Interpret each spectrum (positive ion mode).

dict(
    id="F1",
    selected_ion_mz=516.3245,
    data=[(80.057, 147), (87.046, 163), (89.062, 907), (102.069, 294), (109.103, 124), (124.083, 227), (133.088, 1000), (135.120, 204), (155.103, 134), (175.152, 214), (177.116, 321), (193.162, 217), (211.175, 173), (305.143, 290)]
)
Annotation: Small ions: 109.103 C8H13+, 89.062 C4H9O2+, 87.046 C4H7O2+. No formula scored well. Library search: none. Eluted at 237 s.

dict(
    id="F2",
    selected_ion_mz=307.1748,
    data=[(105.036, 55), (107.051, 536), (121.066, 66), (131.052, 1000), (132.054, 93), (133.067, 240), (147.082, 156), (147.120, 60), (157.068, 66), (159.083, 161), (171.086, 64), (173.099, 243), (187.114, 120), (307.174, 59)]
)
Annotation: Tentative composition C14H27O7+. Possibly formed in the source. Some main peaks are unassigned, so the spectrum may be mixed. Eluted at 245 s.

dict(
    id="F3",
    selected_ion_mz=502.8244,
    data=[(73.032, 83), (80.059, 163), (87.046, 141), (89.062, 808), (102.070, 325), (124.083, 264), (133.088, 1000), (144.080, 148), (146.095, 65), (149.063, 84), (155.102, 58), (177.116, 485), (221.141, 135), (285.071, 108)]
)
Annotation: Small ions: 89.062 C4H9O2+, 87.046 C4H7O2+. No formula scored well. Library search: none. Eluted at 235 s.

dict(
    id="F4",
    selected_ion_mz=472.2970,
    data=[(73.029, 231, "C3H5O2+"), (80.056, 162), (87.047, 119), (89.062, 1000, "C4H9O2+"), (102.070, 305), (124.083, 307), (133.089, 841), (146.098, 83, "C10H12N+"), (149.064, 148), (177.116, 266), (233.080, 138, "C13H13O4+"), (265.148, 94), (285.069, 121), (469.260, 108)]
)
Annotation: Tentative composition C24H42NO8+. A better scan would help confirm this. Confidence 0.71. Eluted at 232 s.

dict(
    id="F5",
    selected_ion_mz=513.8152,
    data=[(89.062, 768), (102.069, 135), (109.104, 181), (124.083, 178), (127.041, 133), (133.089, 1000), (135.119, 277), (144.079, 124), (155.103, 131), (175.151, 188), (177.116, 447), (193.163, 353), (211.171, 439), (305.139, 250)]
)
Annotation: Small ions: 135.119 C10H15+. No formula scored well. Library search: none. Eluted at 236 s.

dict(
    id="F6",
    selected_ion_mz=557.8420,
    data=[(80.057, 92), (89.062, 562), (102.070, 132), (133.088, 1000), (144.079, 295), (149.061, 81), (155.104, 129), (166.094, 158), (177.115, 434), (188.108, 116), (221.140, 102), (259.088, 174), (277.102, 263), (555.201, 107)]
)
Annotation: Small ions: 89.062 C4H9O2+. No formula scored well. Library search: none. Eluted at 240 s.

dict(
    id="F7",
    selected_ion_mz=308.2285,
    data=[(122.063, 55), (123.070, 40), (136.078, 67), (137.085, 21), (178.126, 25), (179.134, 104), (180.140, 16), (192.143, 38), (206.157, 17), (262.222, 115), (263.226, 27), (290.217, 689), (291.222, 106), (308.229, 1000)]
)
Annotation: Neutral losses: H2O to 290.217, CH2O2 to 262.222. No formula scored well. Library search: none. Eluted at 255 s.

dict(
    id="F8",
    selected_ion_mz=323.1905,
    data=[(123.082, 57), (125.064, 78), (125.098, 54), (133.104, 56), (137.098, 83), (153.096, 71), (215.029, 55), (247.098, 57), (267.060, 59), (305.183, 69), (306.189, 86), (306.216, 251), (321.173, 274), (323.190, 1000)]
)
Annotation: Neutral losses: H2O to 305.183. Small ions: 137.098 C9H13O+, 125.098 C8H13O+. No formula scored well. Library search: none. Eluted at 256 s.

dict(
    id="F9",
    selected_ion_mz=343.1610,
    data=[(105.036, 947, "C4H6FO2+"), (107.088, 114, "C5H12FO+"), (109.105, 92), (123.083, 104, "C5H12FO2+"), (125.099, 106), (127.115, 108), (135.082, 87), (149.099, 102), (163.079, 1000), (164.082, 87), (193.162, 97), (211.172, 88), (275.209, 94), (293.217, 102)]
)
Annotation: Tentative composition C18H20FN4O2+. A better scan would help confirm this. Confidence 0.77. Eluted at 259 s.

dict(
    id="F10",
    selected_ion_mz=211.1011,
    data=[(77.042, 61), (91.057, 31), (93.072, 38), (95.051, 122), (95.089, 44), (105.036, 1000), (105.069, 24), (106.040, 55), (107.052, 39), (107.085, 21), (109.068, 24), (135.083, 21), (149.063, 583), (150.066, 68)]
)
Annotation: Tentative formulas, best first: C8H19O4S+ (score 0.12, explains 68%). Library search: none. Eluted at 249 s.

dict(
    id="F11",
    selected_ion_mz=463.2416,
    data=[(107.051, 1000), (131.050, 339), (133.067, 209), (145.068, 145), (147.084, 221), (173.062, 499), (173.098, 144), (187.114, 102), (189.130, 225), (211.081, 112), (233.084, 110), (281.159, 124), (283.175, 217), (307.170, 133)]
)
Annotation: Tentative formulas, best first: C28H35N2O2S+ (score 0.10, explains 100%). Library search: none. Eluted at 246 s.

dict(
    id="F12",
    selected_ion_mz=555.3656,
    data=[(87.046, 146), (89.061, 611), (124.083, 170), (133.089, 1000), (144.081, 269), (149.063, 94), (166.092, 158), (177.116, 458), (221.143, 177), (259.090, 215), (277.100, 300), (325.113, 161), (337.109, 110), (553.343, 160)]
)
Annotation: Small ions: 89.061 C4H9O2+, 87.046 C4H7O2+. No formula scored well. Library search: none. Eluted at 240 s.

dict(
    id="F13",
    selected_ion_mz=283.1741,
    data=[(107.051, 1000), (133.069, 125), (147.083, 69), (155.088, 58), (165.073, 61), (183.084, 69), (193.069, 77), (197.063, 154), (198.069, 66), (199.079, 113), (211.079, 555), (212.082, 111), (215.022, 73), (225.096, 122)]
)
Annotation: Tentative formulas, best first: C16H27O2S+ (score 0.59, explains 73%). Assuming C16H27O2S+: fragment formulas: 225.096 C12H17O2S+, 211.079 C11H15O2S+, 199.079 C10H15O2S+, 197.063 C10H13O2S+, 183.084 C10H15OS+, 165.073 C10H13S+, 133.069 C6H13OS+. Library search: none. Eluted at 247 s.

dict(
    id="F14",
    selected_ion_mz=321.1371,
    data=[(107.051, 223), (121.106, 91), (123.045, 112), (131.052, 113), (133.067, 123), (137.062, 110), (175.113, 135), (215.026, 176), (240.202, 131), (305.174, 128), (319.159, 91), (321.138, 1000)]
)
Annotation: Tentative composition C17H21O6+. A better scan would help confirm this. Eluted at 244 s.

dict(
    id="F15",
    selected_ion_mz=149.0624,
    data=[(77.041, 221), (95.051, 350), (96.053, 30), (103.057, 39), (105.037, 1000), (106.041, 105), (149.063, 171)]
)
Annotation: Tentative formulas, best first: C6H13O2S+ (score 0.70, explains 78%). The first would be C6H12O2S as [M+H]+. Assuming C6H13O2S+: main product ions: 105.037 C4H9OS+, 95.051 C6H7O+. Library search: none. Eluted at 242 s.

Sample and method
Species: Homo sapiens
Mass spectrometer: maXis
Preparation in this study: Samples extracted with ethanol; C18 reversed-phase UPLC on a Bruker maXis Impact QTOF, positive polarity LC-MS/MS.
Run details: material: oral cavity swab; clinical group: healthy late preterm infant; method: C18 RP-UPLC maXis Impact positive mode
